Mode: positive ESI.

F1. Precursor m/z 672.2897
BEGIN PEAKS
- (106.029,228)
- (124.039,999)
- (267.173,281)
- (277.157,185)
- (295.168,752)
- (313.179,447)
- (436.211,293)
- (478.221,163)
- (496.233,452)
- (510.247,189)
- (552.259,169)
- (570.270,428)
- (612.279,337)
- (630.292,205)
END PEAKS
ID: Ranked ion formulas (unconfirmed): C31H46NO15+ 0.11. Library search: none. Eluted at 1.5 min.

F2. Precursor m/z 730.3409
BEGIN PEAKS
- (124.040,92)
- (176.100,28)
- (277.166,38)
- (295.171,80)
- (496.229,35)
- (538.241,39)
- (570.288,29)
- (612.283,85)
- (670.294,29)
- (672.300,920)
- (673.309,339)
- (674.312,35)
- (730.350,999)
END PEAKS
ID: Ranked ion formulas (unconfirmed): C38H52NO13+ 0.18. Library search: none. Eluted at 1.6 min.

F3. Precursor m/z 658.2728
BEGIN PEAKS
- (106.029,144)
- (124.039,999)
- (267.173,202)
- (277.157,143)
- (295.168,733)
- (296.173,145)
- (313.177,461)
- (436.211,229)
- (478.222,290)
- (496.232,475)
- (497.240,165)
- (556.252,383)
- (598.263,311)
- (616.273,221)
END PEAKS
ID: Ranked ion formulas (unconfirmed): C30H44NO15+ 0.21. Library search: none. Eluted at 1.5 min.

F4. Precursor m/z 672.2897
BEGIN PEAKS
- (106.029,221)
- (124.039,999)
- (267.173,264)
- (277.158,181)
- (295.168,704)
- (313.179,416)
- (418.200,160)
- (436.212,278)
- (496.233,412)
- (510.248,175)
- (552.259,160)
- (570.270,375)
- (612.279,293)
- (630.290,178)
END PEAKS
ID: Ranked ion formulas (unconfirmed): C31H46NO15+ 0.16. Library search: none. Eluted at 1.6 min.

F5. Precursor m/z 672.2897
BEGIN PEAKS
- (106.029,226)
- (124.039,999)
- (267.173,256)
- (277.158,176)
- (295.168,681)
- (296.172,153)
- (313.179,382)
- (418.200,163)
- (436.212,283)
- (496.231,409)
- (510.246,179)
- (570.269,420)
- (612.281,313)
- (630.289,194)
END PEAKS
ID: Ranked ion formulas (unconfirmed): C31H46NO15+ 0.16. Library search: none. Eluted at 1.5 min.

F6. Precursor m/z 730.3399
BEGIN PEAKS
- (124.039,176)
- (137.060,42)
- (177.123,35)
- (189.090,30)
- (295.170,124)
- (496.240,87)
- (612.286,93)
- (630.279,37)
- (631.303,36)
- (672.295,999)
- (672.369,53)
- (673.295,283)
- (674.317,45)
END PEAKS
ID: No formula scored well. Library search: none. Eluted at 1.6 min.

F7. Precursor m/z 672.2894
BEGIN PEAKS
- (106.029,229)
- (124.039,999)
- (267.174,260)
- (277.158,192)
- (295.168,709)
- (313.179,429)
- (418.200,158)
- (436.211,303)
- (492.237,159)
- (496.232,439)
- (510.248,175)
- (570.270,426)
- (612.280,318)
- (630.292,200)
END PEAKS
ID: Ranked ion formulas (unconfirmed): C31H46NO15+ 0.16. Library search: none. Eluted at 1.5 min.

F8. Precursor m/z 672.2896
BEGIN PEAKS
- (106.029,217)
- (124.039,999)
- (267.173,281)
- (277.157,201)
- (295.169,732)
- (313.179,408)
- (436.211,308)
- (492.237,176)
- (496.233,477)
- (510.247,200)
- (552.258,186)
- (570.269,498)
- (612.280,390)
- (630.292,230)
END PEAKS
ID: Ranked ion formulas (unconfirmed): C31H46NO15+ 0.17. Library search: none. Eluted at 1.5 min.

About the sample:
Source given for the study: eudicotyledons
MS platform: Maxis II q-TOF
Preparation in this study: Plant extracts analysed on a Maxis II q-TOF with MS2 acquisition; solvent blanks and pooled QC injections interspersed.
Material: stem
Dataset: Various plant parts
Keywords: Euphorbia, LC-MS
